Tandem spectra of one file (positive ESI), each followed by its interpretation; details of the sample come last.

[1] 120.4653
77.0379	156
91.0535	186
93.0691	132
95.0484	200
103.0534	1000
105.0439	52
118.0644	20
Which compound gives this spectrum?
No confident formula. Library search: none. Retention 5.0 min.

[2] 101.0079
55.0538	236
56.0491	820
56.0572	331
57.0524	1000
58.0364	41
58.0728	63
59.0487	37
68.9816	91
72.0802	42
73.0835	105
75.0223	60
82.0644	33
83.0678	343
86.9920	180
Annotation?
Probably not a sample metabolite as such: magnesium adduct ion, MgC2H5O3+. A better scan would help confirm this. Retention 5.1 min.

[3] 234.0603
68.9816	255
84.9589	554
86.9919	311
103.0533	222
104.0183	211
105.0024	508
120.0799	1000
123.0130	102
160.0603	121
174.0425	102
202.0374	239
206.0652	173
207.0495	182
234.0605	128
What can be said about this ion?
Mass differences fit HCN to 207.0495, CO to 206.0652, C2H2O3 to 160.0603. By mass alone: 160.0603 C7H6N5+. No confident formula. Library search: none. Retention 5.1 min.

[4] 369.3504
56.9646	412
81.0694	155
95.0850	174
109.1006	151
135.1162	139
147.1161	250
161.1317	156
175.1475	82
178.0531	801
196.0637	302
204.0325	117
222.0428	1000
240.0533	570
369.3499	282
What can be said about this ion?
The ion is C27H45+. A better scan would help confirm this. Some main peaks are unassigned, so the spectrum may be mixed. Retention 5.1 min.

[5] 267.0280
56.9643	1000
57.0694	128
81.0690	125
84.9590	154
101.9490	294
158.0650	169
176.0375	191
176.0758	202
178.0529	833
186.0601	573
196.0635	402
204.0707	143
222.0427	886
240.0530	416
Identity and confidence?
Probably not a sample metabolite as such: calcium adduct ion, CaC9H11N2O5+. Retention 5.1 min.

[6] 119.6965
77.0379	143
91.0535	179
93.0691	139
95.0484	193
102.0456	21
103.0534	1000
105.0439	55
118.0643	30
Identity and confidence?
No confident formula. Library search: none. Retention 5.0 min.

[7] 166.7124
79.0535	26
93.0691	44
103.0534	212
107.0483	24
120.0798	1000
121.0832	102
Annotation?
No confident formula. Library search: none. Retention 5.1 min.

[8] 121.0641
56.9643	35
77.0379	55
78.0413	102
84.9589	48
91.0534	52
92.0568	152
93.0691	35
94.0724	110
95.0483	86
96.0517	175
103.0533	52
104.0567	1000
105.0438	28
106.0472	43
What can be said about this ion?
The ion is C8H9O+. Some main peaks are unassigned, so the spectrum may be mixed. Retention 5.1 min.

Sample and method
Sample origin: Homo sapiens
Instrument: Orbitrap Fusion Lumos
Group: suite 1 material B
Method: C18 HSS T3, positive mode
Extract: cold ethanol protein precipitation
Material: plasma (NIST RM 8231 suite)
Dataset: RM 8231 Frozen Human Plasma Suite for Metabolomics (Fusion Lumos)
